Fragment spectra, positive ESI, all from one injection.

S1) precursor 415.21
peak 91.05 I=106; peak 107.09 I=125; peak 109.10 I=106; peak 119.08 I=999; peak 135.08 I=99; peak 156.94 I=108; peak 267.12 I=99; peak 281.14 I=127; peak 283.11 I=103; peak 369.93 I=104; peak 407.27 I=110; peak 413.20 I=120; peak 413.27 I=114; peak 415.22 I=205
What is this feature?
Best ion formula, uncertain: C24H31O6+. RT = 4.1 min

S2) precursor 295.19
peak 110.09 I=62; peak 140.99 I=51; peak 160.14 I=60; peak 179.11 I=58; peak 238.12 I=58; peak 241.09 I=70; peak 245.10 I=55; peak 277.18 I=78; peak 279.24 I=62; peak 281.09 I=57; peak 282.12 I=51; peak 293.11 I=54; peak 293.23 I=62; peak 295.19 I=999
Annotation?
Best ion formula, uncertain: C17H27O4+. A better scan would help confirm this. RT = 4.3 min

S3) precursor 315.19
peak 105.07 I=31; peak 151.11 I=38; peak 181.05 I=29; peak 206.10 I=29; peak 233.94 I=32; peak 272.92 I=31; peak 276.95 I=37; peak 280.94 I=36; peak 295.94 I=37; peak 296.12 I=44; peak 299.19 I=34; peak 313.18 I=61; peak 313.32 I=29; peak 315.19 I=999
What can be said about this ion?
Best ion formula, uncertain: C20H27O3+. A better scan would help confirm this. RT = 5.5 min

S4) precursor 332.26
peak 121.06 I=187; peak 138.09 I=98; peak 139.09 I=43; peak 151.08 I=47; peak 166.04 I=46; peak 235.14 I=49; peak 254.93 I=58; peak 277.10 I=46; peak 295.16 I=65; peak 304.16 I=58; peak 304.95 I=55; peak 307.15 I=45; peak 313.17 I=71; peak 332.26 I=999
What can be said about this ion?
Best ion formula, uncertain: C21H34NO2+. RT = 6.3 min

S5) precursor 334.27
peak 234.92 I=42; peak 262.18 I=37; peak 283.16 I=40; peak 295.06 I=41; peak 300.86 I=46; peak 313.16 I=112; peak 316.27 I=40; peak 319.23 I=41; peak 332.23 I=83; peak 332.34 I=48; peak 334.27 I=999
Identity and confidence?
Best ion formula, uncertain: C19H37NNaO2+. Another ion of the same compound would help confirm this. RT = 6.7 min

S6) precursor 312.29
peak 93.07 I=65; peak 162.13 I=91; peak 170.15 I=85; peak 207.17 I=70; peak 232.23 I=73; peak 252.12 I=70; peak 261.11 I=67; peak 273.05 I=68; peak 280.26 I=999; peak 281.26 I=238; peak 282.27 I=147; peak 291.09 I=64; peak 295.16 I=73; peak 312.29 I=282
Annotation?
Best ion formula, uncertain: C19H38NO2+. RT = 6.7 min

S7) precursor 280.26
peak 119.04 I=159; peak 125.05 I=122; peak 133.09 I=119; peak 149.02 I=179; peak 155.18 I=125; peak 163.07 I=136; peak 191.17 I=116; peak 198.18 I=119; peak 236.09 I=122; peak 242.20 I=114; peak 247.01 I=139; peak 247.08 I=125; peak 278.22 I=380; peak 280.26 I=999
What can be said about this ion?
Best ion formula, uncertain: C18H34NO+. May be an in-source fragment. RT = 6.8 min

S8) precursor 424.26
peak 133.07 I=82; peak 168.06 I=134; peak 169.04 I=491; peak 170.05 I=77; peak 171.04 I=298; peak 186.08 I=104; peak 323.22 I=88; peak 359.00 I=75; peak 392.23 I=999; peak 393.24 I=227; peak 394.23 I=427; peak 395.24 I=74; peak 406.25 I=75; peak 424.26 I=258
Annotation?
Ion C24H39ClNO3+, likely [M+H]+ of C24H38ClNO3; structure open. A better scan would help confirm this. RT = 6.8 min.
Ranked candidates for C24H38ClNO3 [M+H]+: CCCCCC(CC=CCCC(=O)NCC(=CCl)C1=C(C)CCC(C)C1=O)OC, p=39% | none of these, p=61%

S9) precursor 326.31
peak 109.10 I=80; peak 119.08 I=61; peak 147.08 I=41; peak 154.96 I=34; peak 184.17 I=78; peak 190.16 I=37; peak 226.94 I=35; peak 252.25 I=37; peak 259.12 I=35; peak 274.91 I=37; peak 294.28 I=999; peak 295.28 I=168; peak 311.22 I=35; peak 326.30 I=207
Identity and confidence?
Ion C20H40NO2+, likely [M+H]+ of C20H39NO2; structure open. RT = 7.3 min

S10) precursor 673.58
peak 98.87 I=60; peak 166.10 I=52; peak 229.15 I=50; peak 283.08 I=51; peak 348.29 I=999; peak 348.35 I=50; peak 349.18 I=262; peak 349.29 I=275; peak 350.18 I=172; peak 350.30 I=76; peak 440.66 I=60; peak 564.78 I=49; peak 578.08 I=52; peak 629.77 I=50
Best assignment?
Best ion formula, uncertain: C40H78N2NaO4+. A better scan would help confirm this. RT = 7.3 min

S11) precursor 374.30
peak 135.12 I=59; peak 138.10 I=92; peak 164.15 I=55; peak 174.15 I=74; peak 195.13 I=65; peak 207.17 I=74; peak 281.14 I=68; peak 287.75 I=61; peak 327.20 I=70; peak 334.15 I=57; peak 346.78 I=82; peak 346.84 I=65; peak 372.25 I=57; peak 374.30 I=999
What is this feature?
Best ion formula, uncertain: C22H41NNaO2+. Another ion of the same compound would help confirm this. RT = 7.7 min

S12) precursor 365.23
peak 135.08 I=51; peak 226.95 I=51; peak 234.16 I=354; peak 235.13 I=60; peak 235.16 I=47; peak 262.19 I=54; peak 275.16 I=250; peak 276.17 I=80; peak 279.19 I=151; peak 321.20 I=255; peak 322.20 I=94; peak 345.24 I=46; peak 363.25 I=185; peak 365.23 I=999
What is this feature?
Ion C19H34NaO5+, likely [M+Na]+ of C19H34O5; structure open. A better scan would help confirm this. RT = 8.1 min

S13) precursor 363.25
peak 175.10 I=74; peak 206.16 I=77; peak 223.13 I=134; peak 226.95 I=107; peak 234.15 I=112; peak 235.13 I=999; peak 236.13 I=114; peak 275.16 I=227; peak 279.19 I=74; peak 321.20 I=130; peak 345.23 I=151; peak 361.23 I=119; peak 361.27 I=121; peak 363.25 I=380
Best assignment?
Ion C20H36NaO4+, likely [M+Na]+ of C20H36O4; structure open. A better scan would help confirm this. RT = 8.2 min

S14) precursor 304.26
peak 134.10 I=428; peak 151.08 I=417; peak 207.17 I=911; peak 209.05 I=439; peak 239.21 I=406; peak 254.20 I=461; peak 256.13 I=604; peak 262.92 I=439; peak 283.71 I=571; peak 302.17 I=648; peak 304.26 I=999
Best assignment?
Composition C18H35NNaO+; not identified further. Another ion of the same compound would help confirm this. RT = 8.3 min

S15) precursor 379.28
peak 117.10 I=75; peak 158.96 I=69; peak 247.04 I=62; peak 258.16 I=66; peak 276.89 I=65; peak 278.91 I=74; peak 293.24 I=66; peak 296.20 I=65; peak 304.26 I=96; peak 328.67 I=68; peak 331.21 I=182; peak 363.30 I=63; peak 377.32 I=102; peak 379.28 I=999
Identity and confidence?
Composition C21H40NaO4+; not identified further. Another ion of the same compound would help confirm this. RT = 8.4 min

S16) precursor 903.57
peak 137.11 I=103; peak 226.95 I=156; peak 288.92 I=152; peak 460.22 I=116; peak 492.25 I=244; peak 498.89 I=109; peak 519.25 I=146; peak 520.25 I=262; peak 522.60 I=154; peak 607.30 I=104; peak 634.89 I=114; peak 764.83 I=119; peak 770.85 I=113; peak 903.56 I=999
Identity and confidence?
Best ion formula, uncertain: C55H75N4O7+. The call may need more than this one scan. RT = 9.0 min.
Ranked candidates for C55H74N4O7 [M+H]+: C=Cc1c(C)c2cc3nc(c4c5nc(cc6[nH]c(cc1[nH]2)c(C)c6CC)C(C)=C5C(=O)OC4(O)C(=O)OC)C(CCC(=O)OCC=C(C)CCCC(C)CCCC(C)CCCC(C)C)C3C, p=7% | CCC1=C(C)C2=NC1=CC1=C(C)C3=C(O)C(O)(C(=O)OC)C(=C4NC(=CC5=NC(=C2)C(C(C)=O)=C5C)C(C)C4CCC(=O)OCC=C(C)CCCC(C)CCCC(C)CCCC(C)C)C3=N1, p=3% | none of these, p=90%

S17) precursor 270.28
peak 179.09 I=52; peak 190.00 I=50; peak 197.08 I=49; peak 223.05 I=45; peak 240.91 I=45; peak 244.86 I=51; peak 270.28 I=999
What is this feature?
Best ion formula, uncertain: C17H36NO+. A better scan would help confirm this. RT = 10.0 min

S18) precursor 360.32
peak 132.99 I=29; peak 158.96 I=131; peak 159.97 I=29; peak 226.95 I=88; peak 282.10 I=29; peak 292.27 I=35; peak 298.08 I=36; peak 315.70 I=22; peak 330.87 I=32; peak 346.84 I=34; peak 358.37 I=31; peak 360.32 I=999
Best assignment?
Composition C22H43NNaO+; not identified further. Another ion of the same compound would help confirm this. RT = 10.3 min

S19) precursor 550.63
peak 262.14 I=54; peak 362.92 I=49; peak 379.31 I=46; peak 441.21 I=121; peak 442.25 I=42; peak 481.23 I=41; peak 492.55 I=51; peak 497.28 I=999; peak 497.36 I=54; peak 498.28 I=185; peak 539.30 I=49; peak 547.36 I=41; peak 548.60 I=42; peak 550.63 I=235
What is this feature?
Best ion formula, uncertain: C38H80N+. A better scan would help confirm this. RT = 11.3 min

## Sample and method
Organism: Cyanobacteria
MS platform: maXis
Preparation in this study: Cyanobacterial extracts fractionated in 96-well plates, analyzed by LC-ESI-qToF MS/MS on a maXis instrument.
Method: LC-ESI-qToF MS/MS, maXis
Dataset: Cyanobacteria
